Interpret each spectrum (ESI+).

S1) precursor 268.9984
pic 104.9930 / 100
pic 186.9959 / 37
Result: Likely salt cluster ion: C6H9O6Na4+. tR 16.4 min.

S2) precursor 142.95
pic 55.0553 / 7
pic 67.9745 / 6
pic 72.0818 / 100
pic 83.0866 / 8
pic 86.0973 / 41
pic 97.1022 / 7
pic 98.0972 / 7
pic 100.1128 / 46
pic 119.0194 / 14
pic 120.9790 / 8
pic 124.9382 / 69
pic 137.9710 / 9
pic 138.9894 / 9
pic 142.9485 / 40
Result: Not annotated. tR 18.0 min.

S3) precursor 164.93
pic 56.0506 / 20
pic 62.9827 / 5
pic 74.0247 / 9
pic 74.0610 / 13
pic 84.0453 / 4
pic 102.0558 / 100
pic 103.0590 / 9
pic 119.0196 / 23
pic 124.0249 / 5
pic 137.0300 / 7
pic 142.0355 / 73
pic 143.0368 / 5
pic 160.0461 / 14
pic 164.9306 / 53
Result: No annotation. tR 16.8 min.

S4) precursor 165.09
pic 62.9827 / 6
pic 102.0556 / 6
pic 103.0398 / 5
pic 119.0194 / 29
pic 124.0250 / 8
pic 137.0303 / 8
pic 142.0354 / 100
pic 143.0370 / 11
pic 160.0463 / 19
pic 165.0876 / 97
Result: Unassigned. tR 18.1 min.

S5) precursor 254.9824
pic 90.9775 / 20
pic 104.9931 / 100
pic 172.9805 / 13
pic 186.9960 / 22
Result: Likely salt cluster ion: C5H7O6Na4+. tR 15.7 min.

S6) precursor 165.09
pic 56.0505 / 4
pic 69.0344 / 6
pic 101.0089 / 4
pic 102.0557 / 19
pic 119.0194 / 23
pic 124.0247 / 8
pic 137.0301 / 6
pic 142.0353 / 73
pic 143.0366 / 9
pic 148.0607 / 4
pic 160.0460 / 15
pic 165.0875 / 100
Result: Small ions: 69.0344 C4H5O+. tR 17.3 min.

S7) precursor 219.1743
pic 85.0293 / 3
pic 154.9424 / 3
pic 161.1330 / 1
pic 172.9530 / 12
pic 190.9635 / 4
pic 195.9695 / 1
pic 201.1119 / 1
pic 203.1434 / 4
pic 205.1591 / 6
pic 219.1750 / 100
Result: Small ions: 161.1330 C12H17+. tR 18.4 min.

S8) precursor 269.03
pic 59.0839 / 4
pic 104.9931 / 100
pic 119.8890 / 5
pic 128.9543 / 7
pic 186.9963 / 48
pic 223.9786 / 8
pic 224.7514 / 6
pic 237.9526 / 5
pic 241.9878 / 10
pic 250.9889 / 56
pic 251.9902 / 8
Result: Reads as inorganic or metal-containing ion. tR 18.2 min.

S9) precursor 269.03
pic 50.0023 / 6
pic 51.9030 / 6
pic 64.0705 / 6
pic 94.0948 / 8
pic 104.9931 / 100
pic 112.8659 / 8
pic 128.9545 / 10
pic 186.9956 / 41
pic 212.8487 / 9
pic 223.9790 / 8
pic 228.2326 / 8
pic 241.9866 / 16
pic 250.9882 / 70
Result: Reads as inorganic or metal-containing ion. tR 18.8 min.

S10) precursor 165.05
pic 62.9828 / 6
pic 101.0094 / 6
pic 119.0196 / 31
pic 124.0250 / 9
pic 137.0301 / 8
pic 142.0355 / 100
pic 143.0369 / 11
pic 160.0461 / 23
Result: Likely magnesium adduct ion: MgC6H9N2O2+. tR 20.2 min.

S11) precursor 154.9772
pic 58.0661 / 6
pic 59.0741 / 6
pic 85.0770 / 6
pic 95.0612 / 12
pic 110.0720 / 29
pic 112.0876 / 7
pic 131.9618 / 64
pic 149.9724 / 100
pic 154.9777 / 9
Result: Unknown. tR 17.9 min.

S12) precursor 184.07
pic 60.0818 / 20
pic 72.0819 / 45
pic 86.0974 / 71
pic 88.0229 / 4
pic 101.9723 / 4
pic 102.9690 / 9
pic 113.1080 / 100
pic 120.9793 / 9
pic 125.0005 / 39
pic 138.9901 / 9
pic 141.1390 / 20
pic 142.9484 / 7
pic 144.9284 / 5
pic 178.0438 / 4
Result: Small ions: 60.0818 C3H10N+. tR 19.8 min.

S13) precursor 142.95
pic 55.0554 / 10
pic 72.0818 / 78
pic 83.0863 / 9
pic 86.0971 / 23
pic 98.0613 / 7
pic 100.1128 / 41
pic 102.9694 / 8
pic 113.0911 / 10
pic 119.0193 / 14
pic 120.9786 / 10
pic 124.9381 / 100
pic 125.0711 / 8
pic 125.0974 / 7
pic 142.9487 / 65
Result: Unknown. tR 16.6 min.

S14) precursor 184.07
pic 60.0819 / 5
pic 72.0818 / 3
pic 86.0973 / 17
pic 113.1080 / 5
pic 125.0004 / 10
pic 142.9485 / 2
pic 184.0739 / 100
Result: Unassigned. tR 16.3 min.

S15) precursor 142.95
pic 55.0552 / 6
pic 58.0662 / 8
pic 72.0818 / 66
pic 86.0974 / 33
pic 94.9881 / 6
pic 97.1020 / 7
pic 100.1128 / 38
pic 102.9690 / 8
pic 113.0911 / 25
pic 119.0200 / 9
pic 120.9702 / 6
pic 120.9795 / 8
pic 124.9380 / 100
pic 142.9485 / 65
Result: Unassigned. tR 16.2 min.

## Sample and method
Organism: Avena barbata
Instrument: Q Exactive
Preparation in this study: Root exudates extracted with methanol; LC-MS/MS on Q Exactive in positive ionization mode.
Sample metadata: setting: hydroponic culture; material: root exudate; extract: methanol; time: 3 weeks; method: positive mode, MS/MS, Q Exactive
Project: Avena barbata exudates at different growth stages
